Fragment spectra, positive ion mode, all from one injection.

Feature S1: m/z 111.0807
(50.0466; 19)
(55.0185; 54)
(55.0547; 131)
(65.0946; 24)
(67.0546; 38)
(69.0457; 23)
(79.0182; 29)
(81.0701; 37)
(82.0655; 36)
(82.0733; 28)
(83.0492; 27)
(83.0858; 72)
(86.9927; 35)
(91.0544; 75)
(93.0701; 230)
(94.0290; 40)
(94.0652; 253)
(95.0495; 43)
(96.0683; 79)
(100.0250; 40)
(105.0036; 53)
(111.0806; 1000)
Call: Likely formula C7H10O ([M+H]+, ion C7H11O+). Retention 2.5 min.

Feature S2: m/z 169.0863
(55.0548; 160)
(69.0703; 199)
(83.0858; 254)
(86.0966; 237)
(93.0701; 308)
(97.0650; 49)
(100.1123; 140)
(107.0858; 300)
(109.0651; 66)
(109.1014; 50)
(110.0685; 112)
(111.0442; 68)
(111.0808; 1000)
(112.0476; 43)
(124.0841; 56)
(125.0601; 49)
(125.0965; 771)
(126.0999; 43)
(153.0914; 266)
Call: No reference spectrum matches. Formula: undetermined. Precursor loses CO2 to 125.0965, C3H2O3 to 83.0858. By mass alone: 153.0914 C9H13O2+, 125.0965 C8H13O+, 111.0808 C7H11O+, 107.0858 C8H11+, 93.0701 C7H9+, 83.0858 C6H11+, 69.0703 C5H9+, 55.0548 C4H7+. Retention 2.5 min.

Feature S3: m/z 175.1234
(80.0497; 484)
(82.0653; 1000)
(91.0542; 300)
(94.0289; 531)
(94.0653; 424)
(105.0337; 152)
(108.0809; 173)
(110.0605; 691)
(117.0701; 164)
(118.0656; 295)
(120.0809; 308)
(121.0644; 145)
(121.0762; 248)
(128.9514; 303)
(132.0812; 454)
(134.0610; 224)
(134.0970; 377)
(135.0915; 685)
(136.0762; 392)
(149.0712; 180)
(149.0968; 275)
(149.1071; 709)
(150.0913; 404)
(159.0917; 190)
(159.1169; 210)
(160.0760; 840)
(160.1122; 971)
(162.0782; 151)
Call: Assigned ions: 149.1071 C9H13N2+, 135.0915 C8H11N2+, 82.0653 C5H8N+, 80.0497 C5H6N+. Ion formula probably C11H15N2+. Retention 2.5 min.

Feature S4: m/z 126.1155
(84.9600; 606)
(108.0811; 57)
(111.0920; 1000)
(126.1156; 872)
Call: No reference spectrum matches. Formula: undetermined. By mass alone: 111.0920 C6H11N2+. Retention 2.5 min.

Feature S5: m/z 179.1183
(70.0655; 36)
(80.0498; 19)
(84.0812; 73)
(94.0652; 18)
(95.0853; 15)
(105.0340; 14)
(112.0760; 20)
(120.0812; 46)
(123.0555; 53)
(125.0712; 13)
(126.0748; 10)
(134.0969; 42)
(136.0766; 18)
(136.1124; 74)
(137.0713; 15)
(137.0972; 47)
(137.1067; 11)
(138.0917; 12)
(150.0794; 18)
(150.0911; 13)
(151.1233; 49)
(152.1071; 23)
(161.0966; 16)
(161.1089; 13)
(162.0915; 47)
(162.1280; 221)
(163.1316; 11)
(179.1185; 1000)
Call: Fragment formulas: 136.1124 C9H14N+, 123.0555 C6H7N2O+, 84.0812 C5H10N+. Composition C10H15N2O+; not identified further. Retention 2.5 min.

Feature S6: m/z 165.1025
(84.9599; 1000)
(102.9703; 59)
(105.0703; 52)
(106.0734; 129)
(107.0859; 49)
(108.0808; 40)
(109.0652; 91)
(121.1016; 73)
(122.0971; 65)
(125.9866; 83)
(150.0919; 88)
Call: Composition C9H13N2O+; not identified further. This scan alone may not settle the call. Some main peaks are unassigned, so the spectrum may be mixed. Retention 2.6 min.

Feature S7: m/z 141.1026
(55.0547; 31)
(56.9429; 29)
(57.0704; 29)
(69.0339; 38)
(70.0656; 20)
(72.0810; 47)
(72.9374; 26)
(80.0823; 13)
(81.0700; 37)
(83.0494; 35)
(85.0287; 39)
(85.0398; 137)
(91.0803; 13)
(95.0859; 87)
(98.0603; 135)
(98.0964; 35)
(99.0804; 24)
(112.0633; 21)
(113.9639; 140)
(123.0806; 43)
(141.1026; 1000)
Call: Assigned ions: 98.0603 C5H8NO+, 85.0398 C3H5N2O+, 72.0810 C4H10N+. Likely formula C7H12N2O ([M+H]+, ion C7H13N2O+). Retention 2.6 min.

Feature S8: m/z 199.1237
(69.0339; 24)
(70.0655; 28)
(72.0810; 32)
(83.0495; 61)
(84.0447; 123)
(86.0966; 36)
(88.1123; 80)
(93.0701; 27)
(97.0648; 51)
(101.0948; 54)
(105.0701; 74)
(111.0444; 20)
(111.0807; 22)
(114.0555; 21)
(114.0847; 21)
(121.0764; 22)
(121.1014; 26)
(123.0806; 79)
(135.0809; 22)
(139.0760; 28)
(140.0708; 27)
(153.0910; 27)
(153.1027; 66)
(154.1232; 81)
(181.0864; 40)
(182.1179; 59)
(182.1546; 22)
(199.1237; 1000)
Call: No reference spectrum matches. Formula: undetermined. Precursor loses C6H6 to 121.0764. By mass alone: 121.1014 C9H13+, 121.0764 C7H9N2+, 105.0701 C8H9+, 93.0701 C7H9+. Retention 2.6 min.

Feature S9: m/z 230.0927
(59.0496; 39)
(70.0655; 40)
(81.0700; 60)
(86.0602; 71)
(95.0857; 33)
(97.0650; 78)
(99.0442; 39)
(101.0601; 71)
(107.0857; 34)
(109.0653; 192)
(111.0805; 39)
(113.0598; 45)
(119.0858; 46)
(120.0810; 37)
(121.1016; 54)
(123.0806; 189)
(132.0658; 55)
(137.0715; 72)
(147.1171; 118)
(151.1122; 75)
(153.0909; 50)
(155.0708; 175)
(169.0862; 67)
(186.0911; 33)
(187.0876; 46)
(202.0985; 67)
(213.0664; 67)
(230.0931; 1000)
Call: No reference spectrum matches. Formula: undetermined. Precursor loses NH3 to 213.0664, CO to 202.0985, HNCO to 187.0876. By mass alone: 155.0708 C8H11O3+, 151.1122 C10H15O+, 147.1171 C11H15+, 137.0715 C7H9N2O+, 123.0806 C8H11O+, 109.0653 C7H9O+, 97.0650 C6H9O+, 86.0602 C4H8NO+. Retention 2.6 min.

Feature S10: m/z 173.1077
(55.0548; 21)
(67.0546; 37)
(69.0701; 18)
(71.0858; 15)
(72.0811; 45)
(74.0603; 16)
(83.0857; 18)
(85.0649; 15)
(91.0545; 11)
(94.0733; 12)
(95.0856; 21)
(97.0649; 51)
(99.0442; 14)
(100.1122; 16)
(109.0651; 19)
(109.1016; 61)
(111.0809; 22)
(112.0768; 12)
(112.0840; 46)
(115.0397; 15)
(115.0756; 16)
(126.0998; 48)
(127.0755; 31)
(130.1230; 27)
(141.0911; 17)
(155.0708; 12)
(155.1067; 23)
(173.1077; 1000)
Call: Ion formula probably C11H13N2+. This scan alone may not settle the call. Retention 2.7 min.

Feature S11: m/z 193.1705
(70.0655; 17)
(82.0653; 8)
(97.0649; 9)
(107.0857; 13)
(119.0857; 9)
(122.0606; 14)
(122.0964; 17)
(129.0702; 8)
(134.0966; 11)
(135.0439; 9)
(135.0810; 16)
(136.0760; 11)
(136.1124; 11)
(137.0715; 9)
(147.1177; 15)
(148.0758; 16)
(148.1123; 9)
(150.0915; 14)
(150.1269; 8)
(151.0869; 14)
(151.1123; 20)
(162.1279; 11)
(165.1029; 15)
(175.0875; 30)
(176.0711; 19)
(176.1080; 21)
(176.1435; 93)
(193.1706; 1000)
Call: Ion formula probably C12H21N2+. The call may need more than this one scan. Retention 2.7 min.

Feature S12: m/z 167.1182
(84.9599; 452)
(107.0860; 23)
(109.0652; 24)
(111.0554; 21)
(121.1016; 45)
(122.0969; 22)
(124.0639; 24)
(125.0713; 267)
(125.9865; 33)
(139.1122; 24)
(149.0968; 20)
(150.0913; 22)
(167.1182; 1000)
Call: Composition C9H15N2O+; not identified further. Retention 2.7 min.

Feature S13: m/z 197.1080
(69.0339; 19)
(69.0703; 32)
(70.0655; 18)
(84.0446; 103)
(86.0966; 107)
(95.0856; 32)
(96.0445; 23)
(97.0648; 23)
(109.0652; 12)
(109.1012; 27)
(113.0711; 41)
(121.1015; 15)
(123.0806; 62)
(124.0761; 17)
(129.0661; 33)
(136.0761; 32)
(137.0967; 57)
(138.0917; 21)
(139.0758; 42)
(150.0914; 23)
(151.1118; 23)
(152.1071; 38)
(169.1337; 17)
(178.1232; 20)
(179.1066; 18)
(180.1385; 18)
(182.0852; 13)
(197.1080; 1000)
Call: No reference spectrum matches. Formula: undetermined. By mass alone: 121.1015 C9H13+, 109.1012 C8H13+, 95.0856 C7H11+, 69.0703 C5H9+. Retention 2.7 min.

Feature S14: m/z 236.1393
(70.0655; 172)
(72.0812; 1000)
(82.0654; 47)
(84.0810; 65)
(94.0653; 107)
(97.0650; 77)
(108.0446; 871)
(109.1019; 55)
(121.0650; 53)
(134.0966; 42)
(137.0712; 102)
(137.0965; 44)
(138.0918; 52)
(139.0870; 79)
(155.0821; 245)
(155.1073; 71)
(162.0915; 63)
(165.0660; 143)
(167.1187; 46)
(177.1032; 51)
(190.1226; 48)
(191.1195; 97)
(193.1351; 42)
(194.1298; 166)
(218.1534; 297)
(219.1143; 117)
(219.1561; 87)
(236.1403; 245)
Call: Likely formula C12H17N3O2 ([M+H]+, ion C12H18N3O2+). Retention 2.7 min.
Candidates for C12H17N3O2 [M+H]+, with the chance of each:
Cn1cccc1C(=O)NCC(=O)N1CCCC1 (in silico) (0.07)
Inidascamine, NC(C(=O)N1CCCC1)C(O)c1ccncc1 (0.04)
none of these (0.89)

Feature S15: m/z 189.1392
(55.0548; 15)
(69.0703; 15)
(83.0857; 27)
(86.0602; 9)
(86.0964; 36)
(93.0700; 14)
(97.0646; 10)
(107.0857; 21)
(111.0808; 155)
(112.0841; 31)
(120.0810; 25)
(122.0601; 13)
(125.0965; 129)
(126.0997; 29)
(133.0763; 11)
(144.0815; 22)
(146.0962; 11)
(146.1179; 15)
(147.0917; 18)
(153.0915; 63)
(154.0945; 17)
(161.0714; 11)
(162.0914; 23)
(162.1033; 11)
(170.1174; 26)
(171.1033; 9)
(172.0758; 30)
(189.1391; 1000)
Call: Ion formula probably C12H17N2+. This scan alone may not settle the call. Retention 2.7 min.

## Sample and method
Organism: Homo sapiens
Instrument: Q Exactive
Method: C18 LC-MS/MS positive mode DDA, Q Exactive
Material: tooth crown (enamel and dentin)
Treatment: hydrogen peroxide bleaching
Dataset: phase 3 300 human teeth samples
Keywords: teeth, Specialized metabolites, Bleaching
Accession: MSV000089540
